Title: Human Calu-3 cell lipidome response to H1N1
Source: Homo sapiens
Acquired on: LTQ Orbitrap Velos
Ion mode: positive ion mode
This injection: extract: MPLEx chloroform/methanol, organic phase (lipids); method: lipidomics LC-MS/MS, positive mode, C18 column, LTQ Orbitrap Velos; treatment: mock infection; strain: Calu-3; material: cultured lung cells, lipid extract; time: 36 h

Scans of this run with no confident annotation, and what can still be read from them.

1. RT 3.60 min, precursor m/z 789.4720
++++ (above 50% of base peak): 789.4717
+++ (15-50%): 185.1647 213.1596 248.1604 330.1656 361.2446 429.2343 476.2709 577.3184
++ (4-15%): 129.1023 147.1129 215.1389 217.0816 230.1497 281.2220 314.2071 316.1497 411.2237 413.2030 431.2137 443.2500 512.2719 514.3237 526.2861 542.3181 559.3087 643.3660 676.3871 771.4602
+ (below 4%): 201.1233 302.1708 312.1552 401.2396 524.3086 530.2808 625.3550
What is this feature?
Neutral losses: H2O to 771.4602. Small ions: 147.1129 C6H15N2O2+, 129.1023 C6H13N2O+. No formula scored well. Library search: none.

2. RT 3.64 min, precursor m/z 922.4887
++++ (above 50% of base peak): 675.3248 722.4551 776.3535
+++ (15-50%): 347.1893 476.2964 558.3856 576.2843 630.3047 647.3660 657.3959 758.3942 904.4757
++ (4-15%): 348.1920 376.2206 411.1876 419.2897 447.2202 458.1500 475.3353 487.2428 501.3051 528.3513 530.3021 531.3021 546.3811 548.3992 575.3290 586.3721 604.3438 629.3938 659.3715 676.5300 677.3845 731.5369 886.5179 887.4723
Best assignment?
Tentative composition C42H68N9O14+. This scan alone may not settle the call. Estimated probability 0.77.
Fragment ions: m/z 904.4757 C42H66N9O13+ loss of H2O; m/z 675.3248 C33H47N4O11+; m/z 630.3047 C21H44N9O13+; m/z 576.2843 C19H42N7O13+; m/z 419.2897 C24H39N2O4+; m/z 376.2206 C16H26N9O2+; m/z 347.1893 C9H27N6O8+

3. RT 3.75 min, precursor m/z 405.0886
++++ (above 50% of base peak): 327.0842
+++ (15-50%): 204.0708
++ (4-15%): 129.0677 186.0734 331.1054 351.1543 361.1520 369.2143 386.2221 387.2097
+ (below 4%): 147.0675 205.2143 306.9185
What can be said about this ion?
Tentative formulas, best first: C20H16F3N2O2S+ (48% of fragment height). If right, neutral C20H15F3N2O2S, [M+H]+. Under C20H16F3N2O2S+: peaks explained: 331.1054 C18H14F3N2O+, 327.0842 C19H16FO2S+. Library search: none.

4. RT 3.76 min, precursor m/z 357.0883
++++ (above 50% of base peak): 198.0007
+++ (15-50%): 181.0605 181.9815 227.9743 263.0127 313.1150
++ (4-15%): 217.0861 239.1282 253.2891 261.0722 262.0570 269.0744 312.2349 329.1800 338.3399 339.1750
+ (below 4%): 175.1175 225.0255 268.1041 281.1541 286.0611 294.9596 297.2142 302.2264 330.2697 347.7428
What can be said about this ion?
[M+Na]+ of C16H18N2O4S; probably Penicillin G, CC1(C)SC2C(NC(=O)Cc3ccccc3)C(=O)N2C1C(=O)O or a near isomer. This scan alone may not settle the call. Estimated probability 0.83.
Ranked candidates for C16H18N2O4S [M+Na]+: Penicillin G, CC1(C)SC2C(NC(=O)Cc3ccccc3)C(=O)N2C1C(=O)O (0.83); not listed (0.17)
Fragment ions: m/z 313.1150 C15H18N2NaO4+ loss of CS; m/z 269.0744 C15H13N2OS+ loss of CH5NaO3; m/z 239.1282 C14H18NNaO+•; m/z 217.0861 C13H13O3+ loss of C3H5N2NaOS; m/z 181.0605 C8H9N2O3+ loss of C8H9NaOS

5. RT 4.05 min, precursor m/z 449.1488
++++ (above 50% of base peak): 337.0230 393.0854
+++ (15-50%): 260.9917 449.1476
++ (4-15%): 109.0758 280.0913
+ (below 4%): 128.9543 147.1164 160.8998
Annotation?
Neutral losses: C4H8 to 393.0854. Tentative formulas, best first: C20H25N4O6S+ (71% of fragment height). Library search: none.

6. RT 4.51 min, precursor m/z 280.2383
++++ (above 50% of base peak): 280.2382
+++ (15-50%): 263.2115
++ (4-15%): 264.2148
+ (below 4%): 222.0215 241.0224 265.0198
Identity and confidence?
Likely formula C16H29N3O ([M+H]+, ion C16H30N3O+). Estimated probability 0.89.
Fragment ions: m/z 280.2382 C16H30N3O+ precursor; m/z 263.2115 C16H27N2O+ loss of NH3

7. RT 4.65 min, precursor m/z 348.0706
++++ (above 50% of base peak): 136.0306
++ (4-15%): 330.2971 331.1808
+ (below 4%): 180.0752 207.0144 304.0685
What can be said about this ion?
No formula scored well. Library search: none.

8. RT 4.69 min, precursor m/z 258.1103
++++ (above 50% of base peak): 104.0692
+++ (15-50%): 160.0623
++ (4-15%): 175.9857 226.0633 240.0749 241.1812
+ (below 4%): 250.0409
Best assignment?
Ion formula C8H21NO6P+; adduct and structure open. This scan alone may not settle the call.

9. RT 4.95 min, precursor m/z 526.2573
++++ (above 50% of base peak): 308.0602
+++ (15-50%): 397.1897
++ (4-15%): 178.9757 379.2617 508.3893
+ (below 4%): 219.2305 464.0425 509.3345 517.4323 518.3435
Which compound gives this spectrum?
Ion formula C25H40N3O7S+; adduct and structure open. This scan alone may not settle the call.

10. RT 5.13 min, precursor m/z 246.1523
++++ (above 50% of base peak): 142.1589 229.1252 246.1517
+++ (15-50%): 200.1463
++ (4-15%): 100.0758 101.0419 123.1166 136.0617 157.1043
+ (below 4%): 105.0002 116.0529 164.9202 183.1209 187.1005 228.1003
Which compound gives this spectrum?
Tentatively 2-octyl-1,3-thiazolidine-4-carboxylic acid, CCCCCCCCC1NC(C(=O)O)CS1 (C12H23NO2S, [M+H]+). Class: Carboxylic acids and derivatives. Estimated probability 0.68.
Ranked candidates for C12H23NO2S [M+H]+: 2-octyl-1,3-thiazolidine-4-carboxylic acid, CCCCCCCCC1NC(C(=O)O)CS1 (0.68); not listed (0.32)
Fragment ions: m/z 246.1517 C12H24NO2S+ precursor; m/z 229.1252 C12H21O2S+ loss of NH3; m/z 200.1463 C11H22NS+ loss of CH2O2; m/z 183.1209 C11H19S+ loss of CH5NO2; m/z 157.1043 C9H17S+ loss of C3H7NO2; m/z 142.1589 C9H20N+ loss of C3H4O2S; m/z 123.1166 C9H15+ loss of C3H9NO2S; m/z 101.0419 C5H9S+ loss of C7H15NO2; m/z 100.0758 C5H10NO+ loss of C7H14OS

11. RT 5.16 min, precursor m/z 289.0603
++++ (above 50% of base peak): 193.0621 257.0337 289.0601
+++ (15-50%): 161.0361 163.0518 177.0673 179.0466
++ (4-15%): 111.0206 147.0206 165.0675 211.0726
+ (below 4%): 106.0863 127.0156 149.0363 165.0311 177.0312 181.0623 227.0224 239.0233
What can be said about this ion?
Reads as calcium adduct ion (CaC11H16NO4Na+). Estimated probability 0.57.

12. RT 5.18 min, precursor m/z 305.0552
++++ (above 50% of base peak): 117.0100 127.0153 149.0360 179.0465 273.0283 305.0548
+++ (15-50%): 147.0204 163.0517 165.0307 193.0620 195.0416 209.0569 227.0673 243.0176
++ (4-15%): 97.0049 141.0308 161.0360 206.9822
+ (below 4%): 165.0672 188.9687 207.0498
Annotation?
Neutral losses: CH4O to 273.0283. Tentative formulas, best first: C8H19O8P2+ (99% of fragment height). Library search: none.

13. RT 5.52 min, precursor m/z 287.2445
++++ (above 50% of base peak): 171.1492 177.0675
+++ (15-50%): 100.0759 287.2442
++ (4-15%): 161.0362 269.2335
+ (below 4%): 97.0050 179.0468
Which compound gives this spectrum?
[M+H]+ of C14H30N4O2; a weak lead is N1,N12-Diacetylspermine, CC(=O)NCCCNCCCCNCCCNC(C)=O or something close to it. Estimated probability 0.52.
Ranked candidates for C14H30N4O2 [M+H]+: N1,N12-Diacetylspermine, CC(=O)NCCCNCCCCNCCCNC(C)=O (0.43); not listed (0.57)
Fragment ions: m/z 287.2442 C14H31N4O2+ precursor; m/z 269.2335 C14H29N4O+ loss of H2O; m/z 171.1492 C9H19N2O+ loss of C5H12N2O; m/z 100.0759 C5H10NO+ loss of C9H21N3O

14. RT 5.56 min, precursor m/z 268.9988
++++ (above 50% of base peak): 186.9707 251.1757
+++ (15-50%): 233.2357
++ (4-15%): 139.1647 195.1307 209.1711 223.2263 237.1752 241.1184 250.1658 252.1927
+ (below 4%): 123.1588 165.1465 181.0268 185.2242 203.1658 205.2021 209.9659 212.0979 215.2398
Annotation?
Reads as salt cluster ion (C6H9O6Na4+). This scan alone may not settle the call. Estimated probability 0.95.

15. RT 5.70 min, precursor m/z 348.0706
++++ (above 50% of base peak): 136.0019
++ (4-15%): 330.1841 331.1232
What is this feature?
No formula scored well. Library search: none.

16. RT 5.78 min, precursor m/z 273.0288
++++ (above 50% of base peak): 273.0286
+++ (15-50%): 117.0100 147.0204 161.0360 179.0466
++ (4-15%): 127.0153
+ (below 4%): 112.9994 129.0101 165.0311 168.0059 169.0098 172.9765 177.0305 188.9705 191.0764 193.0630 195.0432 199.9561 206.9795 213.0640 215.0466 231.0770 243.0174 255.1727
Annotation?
Reads as metal adduct ion. Estimated probability 0.63.
